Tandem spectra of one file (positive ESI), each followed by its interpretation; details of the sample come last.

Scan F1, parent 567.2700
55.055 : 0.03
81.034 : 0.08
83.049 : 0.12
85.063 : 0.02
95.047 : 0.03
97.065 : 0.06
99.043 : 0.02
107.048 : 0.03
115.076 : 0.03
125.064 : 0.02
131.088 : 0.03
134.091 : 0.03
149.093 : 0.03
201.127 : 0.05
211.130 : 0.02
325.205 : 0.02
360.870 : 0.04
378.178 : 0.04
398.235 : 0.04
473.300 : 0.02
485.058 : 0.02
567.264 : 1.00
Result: Formula: undetermined. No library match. Observed at 9.2 min.

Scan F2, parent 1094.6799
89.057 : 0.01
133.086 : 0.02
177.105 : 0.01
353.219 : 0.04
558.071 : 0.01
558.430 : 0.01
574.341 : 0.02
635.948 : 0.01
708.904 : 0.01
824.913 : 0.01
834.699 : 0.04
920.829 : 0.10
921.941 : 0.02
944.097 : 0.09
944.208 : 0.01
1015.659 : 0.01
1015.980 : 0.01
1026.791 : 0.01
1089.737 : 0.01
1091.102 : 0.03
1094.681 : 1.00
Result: Ion formula probably C48H102NO25+. What was isolated is the M+2 isotope of that ion. Observed at 11.4 min.

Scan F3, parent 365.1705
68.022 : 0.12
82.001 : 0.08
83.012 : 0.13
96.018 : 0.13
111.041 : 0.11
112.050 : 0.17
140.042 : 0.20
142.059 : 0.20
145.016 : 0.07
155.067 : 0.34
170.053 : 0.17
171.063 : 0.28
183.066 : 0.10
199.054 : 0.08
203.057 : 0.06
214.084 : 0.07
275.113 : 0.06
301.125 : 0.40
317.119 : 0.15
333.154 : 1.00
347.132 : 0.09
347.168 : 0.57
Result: Formula: undetermined. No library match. Observed at 6.9 min.

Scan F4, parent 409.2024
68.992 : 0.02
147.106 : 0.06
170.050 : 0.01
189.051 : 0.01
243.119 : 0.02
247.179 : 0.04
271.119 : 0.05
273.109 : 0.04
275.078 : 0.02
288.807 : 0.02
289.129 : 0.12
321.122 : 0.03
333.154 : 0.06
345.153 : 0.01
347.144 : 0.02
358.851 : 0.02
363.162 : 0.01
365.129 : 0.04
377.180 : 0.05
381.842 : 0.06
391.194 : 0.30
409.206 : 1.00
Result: Mass differences fit H2O to 391.194. Tentative formulas, best first: C23H26FN4O2+ (68% of fragment height). The first would be C23H25FN4O2 as [M+H]+. If C23H26FN4O2+: fragment formulas: 391.194 C23H24FN4O+, 377.180 C22H22FN4O+, 363.162 C21H20FN4O+, 345.153 C21H18FN4+, 333.154 C20H18FN4+, 273.109 C20H14F+, 271.119 C14H15N4O2+, 247.179 C15H23N2O+. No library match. Observed at 7.7 min.

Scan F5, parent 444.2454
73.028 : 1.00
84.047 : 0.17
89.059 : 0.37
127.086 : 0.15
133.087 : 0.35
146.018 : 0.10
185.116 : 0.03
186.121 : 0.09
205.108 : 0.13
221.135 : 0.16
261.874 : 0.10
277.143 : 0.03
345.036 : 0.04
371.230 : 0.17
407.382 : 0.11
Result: Formula: undetermined. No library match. Observed at 9.1 min.

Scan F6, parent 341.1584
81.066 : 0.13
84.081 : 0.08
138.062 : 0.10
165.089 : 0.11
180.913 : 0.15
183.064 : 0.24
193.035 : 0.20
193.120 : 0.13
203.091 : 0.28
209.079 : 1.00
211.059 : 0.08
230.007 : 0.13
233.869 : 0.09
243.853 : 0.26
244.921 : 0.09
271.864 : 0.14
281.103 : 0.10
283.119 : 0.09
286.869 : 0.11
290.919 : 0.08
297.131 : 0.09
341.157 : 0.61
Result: Ion formula probably C15H26NaO7+. The call may need more than this one scan. Observed at 7.4 min.
Fragment ions: 165.089 C8H14NaO2+ | 183.064 C7H12NaO4+ | 193.035 C6H9O7+ | 193.120 C10H18NaO2+ | 209.079 C9H14NaO4+ | 211.059 C8H12NaO5+ | 281.103 C12H18NaO6+ (loss of C3H8O) | 297.131 C13H22NaO6+ (loss of C2H4O) | 341.157 precursor

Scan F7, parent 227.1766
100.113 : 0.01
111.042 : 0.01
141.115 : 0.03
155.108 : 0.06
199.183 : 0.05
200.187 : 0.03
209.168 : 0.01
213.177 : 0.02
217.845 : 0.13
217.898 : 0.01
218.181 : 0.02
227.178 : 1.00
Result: Ion formula probably C12H23N2O2+. This ion alone may not settle the call. Observed at 11.1 min.

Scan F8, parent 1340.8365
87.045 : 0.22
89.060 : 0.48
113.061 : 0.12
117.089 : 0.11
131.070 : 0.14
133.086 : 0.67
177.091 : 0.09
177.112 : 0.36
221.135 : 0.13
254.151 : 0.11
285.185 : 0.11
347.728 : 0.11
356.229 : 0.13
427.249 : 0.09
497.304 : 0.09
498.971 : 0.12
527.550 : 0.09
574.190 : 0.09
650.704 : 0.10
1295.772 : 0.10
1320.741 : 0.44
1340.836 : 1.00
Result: Mass differences fit C2H7N to 1295.772. Formula: undetermined. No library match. Observed at 11.9 min.

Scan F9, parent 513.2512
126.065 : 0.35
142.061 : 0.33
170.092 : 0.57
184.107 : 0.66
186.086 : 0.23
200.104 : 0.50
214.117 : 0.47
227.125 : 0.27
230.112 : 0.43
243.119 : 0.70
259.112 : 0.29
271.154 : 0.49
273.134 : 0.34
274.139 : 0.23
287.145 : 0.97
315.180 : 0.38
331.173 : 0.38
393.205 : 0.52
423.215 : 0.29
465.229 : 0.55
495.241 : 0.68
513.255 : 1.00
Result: Mass differences fit H2O to 495.241. Formula: undetermined. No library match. Observed at 8.1 min.

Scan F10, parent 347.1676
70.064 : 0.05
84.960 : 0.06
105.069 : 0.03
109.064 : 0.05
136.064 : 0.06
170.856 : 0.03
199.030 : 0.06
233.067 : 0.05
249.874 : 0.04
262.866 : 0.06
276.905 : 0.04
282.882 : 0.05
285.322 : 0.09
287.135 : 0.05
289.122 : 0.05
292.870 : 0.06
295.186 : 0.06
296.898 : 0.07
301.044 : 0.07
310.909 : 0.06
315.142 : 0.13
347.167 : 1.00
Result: Mass differences fit CH4O to 315.142. Formula: undetermined. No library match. Observed at 7.3 min.

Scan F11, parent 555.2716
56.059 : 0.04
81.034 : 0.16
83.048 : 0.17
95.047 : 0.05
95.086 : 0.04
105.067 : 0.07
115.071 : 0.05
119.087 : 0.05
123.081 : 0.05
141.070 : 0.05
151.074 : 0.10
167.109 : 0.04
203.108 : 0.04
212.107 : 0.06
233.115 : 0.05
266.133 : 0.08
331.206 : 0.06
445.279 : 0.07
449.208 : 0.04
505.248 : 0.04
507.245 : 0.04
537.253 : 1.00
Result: Formula: undetermined. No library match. Observed at 9.5 min.

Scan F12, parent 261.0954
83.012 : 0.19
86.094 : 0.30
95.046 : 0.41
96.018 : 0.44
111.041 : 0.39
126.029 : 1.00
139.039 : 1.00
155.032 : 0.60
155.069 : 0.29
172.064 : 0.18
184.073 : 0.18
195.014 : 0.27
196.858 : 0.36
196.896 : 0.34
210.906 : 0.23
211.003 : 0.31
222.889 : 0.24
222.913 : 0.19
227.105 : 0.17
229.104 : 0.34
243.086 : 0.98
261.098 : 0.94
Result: Mass differences fit H2O to 243.086. Tentative formulas, best first: C9H18NaO7+ (62% of fragment height). The first would be C9H18O7 as [M+Na]+. If C9H18NaO7+: main product ions: 243.086 C9H16NaO6+, 155.069 C6H12NaO3+, 155.032 C5H8NaO4+, 139.039 C7H7O3+, 111.041 C4H8NaO2+, 95.046 C4H8NaO+, 83.012 C4H3O2+. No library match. Observed at 6.1 min.

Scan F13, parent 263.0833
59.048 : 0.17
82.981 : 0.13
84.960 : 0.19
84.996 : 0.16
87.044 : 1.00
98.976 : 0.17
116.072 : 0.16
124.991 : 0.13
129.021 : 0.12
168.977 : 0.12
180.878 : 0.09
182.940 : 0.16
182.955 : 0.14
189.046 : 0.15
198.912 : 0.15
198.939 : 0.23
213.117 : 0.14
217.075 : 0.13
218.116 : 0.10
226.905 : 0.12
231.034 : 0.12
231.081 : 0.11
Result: Formula: undetermined. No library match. Observed at 6.7 min.

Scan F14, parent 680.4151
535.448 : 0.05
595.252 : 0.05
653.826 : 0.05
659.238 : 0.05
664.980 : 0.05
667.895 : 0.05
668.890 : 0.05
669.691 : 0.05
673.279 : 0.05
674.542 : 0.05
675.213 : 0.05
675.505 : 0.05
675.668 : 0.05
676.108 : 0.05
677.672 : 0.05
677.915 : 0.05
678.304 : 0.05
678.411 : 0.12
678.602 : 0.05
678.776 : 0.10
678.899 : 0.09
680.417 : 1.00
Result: Ion formula probably C30H63O16+. What was isolated is the M+1 isotope of that ion. Observed at 9.9 min.

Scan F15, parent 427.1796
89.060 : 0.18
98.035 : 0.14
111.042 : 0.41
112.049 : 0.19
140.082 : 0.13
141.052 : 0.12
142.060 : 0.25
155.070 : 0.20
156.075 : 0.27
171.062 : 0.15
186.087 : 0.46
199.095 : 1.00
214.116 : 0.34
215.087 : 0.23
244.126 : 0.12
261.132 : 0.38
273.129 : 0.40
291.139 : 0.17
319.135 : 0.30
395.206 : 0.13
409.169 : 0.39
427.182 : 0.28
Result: Mass differences fit H2O to 409.169. Formula: undetermined. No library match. Observed at 7.1 min.

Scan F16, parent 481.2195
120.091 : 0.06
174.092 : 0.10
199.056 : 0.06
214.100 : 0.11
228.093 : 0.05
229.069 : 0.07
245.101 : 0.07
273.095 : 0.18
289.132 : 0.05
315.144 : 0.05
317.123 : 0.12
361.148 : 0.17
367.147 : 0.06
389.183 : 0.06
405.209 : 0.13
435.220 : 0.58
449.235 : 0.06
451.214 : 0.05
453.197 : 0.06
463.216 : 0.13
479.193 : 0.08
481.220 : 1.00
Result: Tentative formulas, best first: C24H34KN4O4+ (87% of fragment height). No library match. Observed at 8.8 min.

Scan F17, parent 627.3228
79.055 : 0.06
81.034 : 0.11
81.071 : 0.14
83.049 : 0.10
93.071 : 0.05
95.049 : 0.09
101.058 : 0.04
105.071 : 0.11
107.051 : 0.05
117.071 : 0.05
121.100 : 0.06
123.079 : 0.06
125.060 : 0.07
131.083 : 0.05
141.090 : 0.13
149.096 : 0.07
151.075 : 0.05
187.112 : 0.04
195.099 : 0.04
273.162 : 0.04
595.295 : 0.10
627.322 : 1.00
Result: Mass differences fit CH4O to 595.295. Formula: undetermined. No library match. Observed at 9.8 min.

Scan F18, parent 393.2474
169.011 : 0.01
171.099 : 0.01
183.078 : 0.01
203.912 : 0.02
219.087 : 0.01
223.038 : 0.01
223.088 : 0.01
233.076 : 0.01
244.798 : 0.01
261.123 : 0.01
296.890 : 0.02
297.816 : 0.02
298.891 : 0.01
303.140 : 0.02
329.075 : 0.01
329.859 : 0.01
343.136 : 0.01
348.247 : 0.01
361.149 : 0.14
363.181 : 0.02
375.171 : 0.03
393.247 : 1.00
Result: Ion formula probably C18H34N4NaO4+. This ion alone may not settle the call. Observed at 7.1 min.

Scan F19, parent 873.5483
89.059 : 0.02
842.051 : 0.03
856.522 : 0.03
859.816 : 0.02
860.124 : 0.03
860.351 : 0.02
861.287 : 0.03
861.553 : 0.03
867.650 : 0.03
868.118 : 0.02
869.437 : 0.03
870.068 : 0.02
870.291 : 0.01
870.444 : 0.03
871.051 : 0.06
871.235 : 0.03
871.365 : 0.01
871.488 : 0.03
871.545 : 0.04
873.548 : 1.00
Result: Mass differences fit NH3 to 856.522. Formula: undetermined. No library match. Observed at 10.6 min.

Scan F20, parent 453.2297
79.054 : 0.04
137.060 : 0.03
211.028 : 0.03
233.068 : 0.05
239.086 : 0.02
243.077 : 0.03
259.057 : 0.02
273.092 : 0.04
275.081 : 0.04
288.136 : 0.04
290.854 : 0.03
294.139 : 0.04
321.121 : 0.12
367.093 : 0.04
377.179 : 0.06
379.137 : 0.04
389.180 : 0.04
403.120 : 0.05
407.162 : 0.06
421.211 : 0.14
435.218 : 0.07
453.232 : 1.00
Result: Mass differences fit H2O to 435.218. Formula: undetermined. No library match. Observed at 7.4 min.

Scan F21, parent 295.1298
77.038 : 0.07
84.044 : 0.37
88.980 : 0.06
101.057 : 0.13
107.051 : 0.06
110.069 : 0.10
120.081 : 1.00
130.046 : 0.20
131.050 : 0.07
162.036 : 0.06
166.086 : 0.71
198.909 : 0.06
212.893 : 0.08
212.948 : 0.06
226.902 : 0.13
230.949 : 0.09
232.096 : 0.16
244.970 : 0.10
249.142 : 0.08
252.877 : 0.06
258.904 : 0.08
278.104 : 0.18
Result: [M+H]+ of C14H18N2O5; best candidate, uncertain: Glutamylphenylalanine, NC(CCC(=O)NC(Cc1ccccc1)C(=O)O)C(=O)O. Observed at 6.7 min.
Possible structures for C14H18N2O5 [M+H]+ (probability): 58% Glutamylphenylalanine, NC(CCC(=O)NC(Cc1ccccc1)C(=O)O)C(=O)O | 42% none of these
Fragment ions: 77.038 C6H5+ | 84.044 C4H6NO+ | 107.051 C7H7O+ | 120.081 C8H10N+ | 166.086 C9H12NO2+ | 278.104 C14H16NO5+ (loss of NH3)

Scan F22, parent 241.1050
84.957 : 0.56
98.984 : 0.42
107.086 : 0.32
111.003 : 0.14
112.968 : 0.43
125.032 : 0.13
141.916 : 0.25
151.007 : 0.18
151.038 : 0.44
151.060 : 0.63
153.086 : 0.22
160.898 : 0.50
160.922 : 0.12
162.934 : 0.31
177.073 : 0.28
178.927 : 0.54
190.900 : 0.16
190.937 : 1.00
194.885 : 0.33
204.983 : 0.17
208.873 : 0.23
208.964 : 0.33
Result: Formula: undetermined. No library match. Observed at 6.2 min.

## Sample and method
Source: Mus musculus
Mass spectrometer: 6545 Q-TOF LC/MS
Study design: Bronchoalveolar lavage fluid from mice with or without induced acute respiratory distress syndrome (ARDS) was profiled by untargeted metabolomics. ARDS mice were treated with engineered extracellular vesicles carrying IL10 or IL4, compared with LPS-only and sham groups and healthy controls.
Material: bronchoalveolar lavage fluid
Health: ARDS model
Extract: chloroform-methanol-water (1:3:1)
Treatment: LPS ARDS plus IL10 engineered EVs
Latitude and longitude as deposited: 40.00 N, 83.02 W
Dataset: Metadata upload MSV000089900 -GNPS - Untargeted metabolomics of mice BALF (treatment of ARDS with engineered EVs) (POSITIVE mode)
